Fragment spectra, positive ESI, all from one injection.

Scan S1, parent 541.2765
299.258 100 "C18H35O3+"
155.010 99 "C3H8O5P+"
414.384 12
300.261 11
109.101 10 "C8H13+"
123.117 7 "C9H15+"
119.086 6 "C9H11+"
111.117 6 "C8H15+"
294.290 6
387.275 6 "C21H39O6+"
317.063 6 "C9H18O10P+"
379.224 5 "C18H36O6P+"
123.080 5 "C8H11O+"
121.101 5 "C9H13+"
109.028 4 "C6H5O2+"
123.042 4
137.132 4 "C10H17+"
107.085 4
415.387 4
113.059 3
125.132 3
151.148 3
-> Best ion formula, uncertain: C24H46O11P+. Another ion of the same compound would help confirm this. Retention time: 414 s.

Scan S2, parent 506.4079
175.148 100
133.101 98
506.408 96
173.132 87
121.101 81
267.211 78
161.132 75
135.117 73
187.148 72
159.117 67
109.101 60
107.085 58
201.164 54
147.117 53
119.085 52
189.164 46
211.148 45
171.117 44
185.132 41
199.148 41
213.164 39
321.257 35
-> Small ions: 173.132 C13H17+, 171.117 C13H15+, 161.132 C12H17+, 159.117 C12H15+, 147.117 C11H15+, 135.117 C10H15+, 133.101 C10H13+, 121.101 C9H13+, 119.085 C9H11+, 109.101 C8H13+, 107.085 C8H11+. Retention time: 493 s.

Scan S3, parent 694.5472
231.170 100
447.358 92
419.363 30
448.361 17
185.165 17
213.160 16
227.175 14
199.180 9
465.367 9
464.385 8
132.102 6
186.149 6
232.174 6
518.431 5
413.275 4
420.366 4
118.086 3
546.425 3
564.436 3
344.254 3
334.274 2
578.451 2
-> Small ions: 132.102 C6H14NO2+. Retention time: 513 s.

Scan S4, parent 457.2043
123.042 100 "C5H8NaO2+"
137.057 75 "C6H10NaO2+"
252.876 46
197.078 26 "C8H14NaO4+"
253.104 24 "C11H18NaO5+"
193.083 23 "C9H14NaO3+"
121.062 20 "C6H10NaO+"
267.120 18 "C12H20NaO5+"
184.889 17
181.083 15 "C8H14NaO3+"
457.204 14 "precursor"
195.099 13 "C9H16NaO3+"
252.967 12
209.078 12 "C9H14NaO4+"
164.081 11
325.162 10 "C15H26NaO6+"
255.120 10 "C11H20NaO5+"
237.110 10 "C11H18NaO4+"
165.052 10 "C7H10NaO3+"
179.068 9 "C8H12NaO3+"
125.021 9 "C4H6NaO3+"
251.126 8 "C12H20NaO4+"
-> C20H34NaO10+; most likely C20H34O10 as [M+Na]+. No structure assigned. Retention time: 644 s.

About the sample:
Mass spectrometer: Q Exactive
Sample metadata: method: C18 reversed phase, positive mode DDA, Q Exactive; run type: pooled QC
Dataset: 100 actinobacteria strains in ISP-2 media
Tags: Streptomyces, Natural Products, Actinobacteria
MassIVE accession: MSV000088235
